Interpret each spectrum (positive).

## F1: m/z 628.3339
Strong (33-100%) | 70.0655 [C4H8N+]; 72.0811 [C4H10N+]; 86.0965 [C5H12N+]; 155.0816 [C7H11N2O2+]; 415.2189 [C18H31N4O7+]
Medium (8-33%) | 84.0445 [C4H6NO+]; 110.0715 [C5H8N3+]; 120.0809 [C8H10N+]; 127.0868 [C6H11N2O+]; 129.1024 [C6H13N2O+]; 136.0760 [C8H10NO+]; 186.1240 [C8H16N3O2+]; 187.0719; 187.1106; 197.1288 [C10H17N2O2+]; 215.1392 [C10H19N2O3+]; 229.1546 [C11H21N2O3+]; 243.1336 [C11H19N2O4+]; 284.1282 [C17H18NO3+]; 416.2219
Weak (0-8%) | 87.0554 [C3H7N2O+]; 101.0710 [C4H9N2O+]; 102.0551 [C4H8NO2+]; 104.0528; 132.1022 [C6H14NO2+]; 141.1025 [C7H13N2O+]; 143.1181 [C7H15N2O+]; 159.0766 [C6H11N2O3+]; 169.0972 [C8H13N2O2+]; 183.1496 [C10H19N2O+]; 201.1239 [C9H17N2O3+]; 214.1190 [C9H16N3O3+]; 234.1483 [C14H20NO2+]; 256.1291; 284.1638; 285.1255
ID: Ion C27H46N7O10+, likely [M+H]+ of C27H45N7O10; structure open. This scan alone may not settle the call. Retention 131 s.

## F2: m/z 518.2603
Strong (33-100%) | 70.0654 [C4H8N+]; 72.0811 [C4H10N+]; 86.0965 [C5H12N+]
Medium (8-33%) | 56.0499 [C3H6N+]; 84.0445 [C4H6NO+]; 84.0808 [C5H10N+]; 104.0529; 110.0714 [C5H8N3+]; 116.0707 [C5H10NO2+]; 120.0810 [C8H10N+]; 129.1024 [C6H13N2O+]; 136.0761 [C8H10NO+]; 159.0916 [C10H11N2+]; 187.1108; 188.0710 [C11H10NO2+]; 197.1289 [C10H17N2O2+]; 205.0973 [C11H13N2O2+]
Weak (0-8%) | 74.0603 [C3H8NO+]; 87.1006; 101.0711 [C4H9N2O+]; 102.0550 [C4H8NO2+]; 130.0657 [C9H8N+]; 143.1181 [C7H15N2O+]; 147.1150; 155.0838; 157.1335 [C8H17N2O+]; 166.0862 [C9H12NO2+]; 171.1155; 173.1313; 180.1021 [C10H14NO2+]; 187.1473 [C14H19+]; 201.0906 [C13H13O2+]; 201.1269 [C14H17O+]; 206.0819 [C11H12NO3+]; 215.1428 [C15H19O+]; 304.1645 [C16H22N3O3+]
ID: Ion C25H36N5O7+, likely [M+H]+ of C25H35N5O7; structure open. This scan alone may not settle the call. Retention 167 s.

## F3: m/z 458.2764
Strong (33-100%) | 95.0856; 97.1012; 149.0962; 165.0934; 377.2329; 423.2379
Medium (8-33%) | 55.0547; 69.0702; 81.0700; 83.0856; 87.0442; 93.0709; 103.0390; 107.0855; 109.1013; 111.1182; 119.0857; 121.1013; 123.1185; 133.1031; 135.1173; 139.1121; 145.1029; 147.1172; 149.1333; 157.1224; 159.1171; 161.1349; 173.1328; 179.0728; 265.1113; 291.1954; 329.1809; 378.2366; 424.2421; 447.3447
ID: Losses from the precursor: H2O + NH3 to 423.2379. Small ions: 173.1328 C13H17+, 159.1171 C12H15+, 149.1333 C11H17+, 147.1172 C11H15+, 135.1173 C10H15+, 121.1013 C9H13+, 119.0857 C9H11+, 109.1013 C8H13+, 107.0855 C8H11+, 103.0390 C4H7O3+, 97.1012 C7H13+, 95.0856 C7H11+, 93.0709 C7H9+, 87.0442 C4H7O2+, 83.0856 C6H11+, 81.0700 C6H9+, 69.0702 C5H9+, 55.0547 C4H7+. Candidate ion formulas, none certain: C23H40NO8+ (score 0.20, explains 85%). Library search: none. Retention 270 s.

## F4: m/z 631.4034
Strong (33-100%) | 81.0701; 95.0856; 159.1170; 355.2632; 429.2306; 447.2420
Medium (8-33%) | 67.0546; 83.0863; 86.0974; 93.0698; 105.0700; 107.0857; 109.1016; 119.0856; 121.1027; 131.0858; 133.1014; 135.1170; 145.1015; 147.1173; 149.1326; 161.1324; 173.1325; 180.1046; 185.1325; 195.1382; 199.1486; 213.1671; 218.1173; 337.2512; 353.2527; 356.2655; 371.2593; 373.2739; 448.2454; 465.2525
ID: Small ions: 173.1325 C13H17+, 161.1324 C12H17+, 159.1170 C12H15+, 149.1326 C11H17+, 147.1173 C11H15+, 145.1015 C11H13+, 135.1170 C10H15+, 133.1014 C10H13+, 131.0858 C10H11+, 119.0856 C9H11+, 109.1016 C8H13+, 107.0857 C8H11+, 105.0700 C8H9+, 95.0856 C7H11+, 93.0698 C7H9+, 86.0974 C5H12N+, 83.0863 C6H11+, 81.0701 C6H9+, 67.0546 C5H7+. No formula scored well. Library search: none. Retention 247 s.

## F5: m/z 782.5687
Strong (33-100%) | 86.0965 [C5H12N+]; 146.9819 [C2H5NaO4P+]; 184.0735
Medium (8-33%) | 95.0855 [C7H11+]; 599.5006
Weak (0-8%) | 55.0547; 57.0703 [C4H9+]; 67.0546; 69.0702 [C5H9+]; 71.0733; 71.0858 [C5H11+]; 81.0700 [C6H9+]; 83.0857 [C6H11+]; 85.1012; 87.0997; 97.1012; 109.1013 [C8H13+]; 121.1027; 123.1169; 124.9999; 185.0775; 577.5166; 578.5241; 600.5033; 723.4910 [C39H73NaO8P+ (C3H9N lost)]; 724.5012; 782.5682 [precursor]
ID: Ion C42H82NNaO8P+, likely [M+Na]+ of C42H82NO8P; structure open. Likely class: Glycerophospholipids. Retention 466 s.

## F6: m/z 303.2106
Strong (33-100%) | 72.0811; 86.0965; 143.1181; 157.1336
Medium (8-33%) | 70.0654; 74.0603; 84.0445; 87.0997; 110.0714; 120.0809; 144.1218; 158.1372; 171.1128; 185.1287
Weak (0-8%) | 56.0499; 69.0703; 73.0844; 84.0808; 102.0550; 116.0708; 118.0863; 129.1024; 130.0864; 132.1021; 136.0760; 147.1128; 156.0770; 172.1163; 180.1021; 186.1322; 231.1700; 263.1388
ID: Ion C14H28N3O4+, likely [M+H]+ of C14H27N3O4; structure open. What was isolated is the M+1 isotope of that ion. Retention 107 s.

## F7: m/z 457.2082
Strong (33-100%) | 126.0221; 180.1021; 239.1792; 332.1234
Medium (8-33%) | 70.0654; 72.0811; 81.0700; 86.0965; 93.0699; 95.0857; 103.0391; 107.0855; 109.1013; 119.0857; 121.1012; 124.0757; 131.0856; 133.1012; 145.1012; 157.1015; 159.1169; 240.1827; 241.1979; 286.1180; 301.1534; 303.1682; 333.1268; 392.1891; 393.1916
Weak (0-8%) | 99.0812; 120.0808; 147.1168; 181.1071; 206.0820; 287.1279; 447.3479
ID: Losses from the precursor: C12H20O10 to 133.1012. Small ions: 159.1169 C12H15+, 157.1015 C12H13+, 147.1168 C11H15+, 145.1012 C11H13+, 133.1012 C10H13+, 131.0856 C10H11+, 121.1012 C9H13+, 120.0808 C8H10N+, 119.0857 C9H11+, 109.1013 C8H13+, 107.0855 C8H11+, 103.0391 C4H7O3+, 99.0812 C6H11O+, 95.0857 C7H11+, 93.0699 C7H9+, 86.0965 C5H12N+, 81.0700 C6H9+, 72.0811 C4H10N+, 70.0654 C4H8N+. No formula scored well. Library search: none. Retention 208 s.

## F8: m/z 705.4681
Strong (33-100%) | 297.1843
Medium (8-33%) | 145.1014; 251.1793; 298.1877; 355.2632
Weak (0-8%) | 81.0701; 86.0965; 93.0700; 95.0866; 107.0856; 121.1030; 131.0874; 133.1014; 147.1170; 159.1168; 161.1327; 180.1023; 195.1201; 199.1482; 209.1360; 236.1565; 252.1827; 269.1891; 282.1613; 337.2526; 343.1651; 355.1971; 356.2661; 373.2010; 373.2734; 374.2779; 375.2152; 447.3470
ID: Small ions: 159.1168 C12H15+, 145.1014 C11H13+. No formula scored well. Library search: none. Retention 241 s.

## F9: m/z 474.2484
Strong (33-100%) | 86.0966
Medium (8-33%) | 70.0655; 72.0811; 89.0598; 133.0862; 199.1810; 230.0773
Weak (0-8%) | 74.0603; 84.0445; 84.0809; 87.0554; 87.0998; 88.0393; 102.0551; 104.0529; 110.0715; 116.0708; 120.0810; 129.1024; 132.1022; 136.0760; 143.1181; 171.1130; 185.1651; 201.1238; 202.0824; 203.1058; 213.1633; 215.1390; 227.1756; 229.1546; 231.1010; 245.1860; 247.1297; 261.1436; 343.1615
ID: Small ions: 120.0810 C8H10N+, 116.0708 C5H10NO2+, 89.0598 C4H9O2+, 86.0966 C5H12N+, 74.0603 C3H8NO+, 72.0811 C4H10N+, 70.0655 C4H8N+. No formula scored well. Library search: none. Retention 137 s.

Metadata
Organism or sample type: Mus musculus
Mass spectrometer: Q-Exactive
Study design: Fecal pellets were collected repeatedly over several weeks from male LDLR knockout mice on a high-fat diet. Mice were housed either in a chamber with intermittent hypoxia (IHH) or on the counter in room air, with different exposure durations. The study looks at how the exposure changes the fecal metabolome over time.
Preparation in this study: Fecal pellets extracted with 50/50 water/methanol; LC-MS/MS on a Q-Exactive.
This injection: latitude and longitude as deposited: 32.84 N, 117.26 W; material: feces; dose: 6 weeks; medium: high-fat diet; cage: 8; extract: 50/50 water/methanol; setting: On counter; genotype: LDLR knockout; time: collection 3; treatment: room air control
Dataset: Mouse Fecal Metabolites
Repository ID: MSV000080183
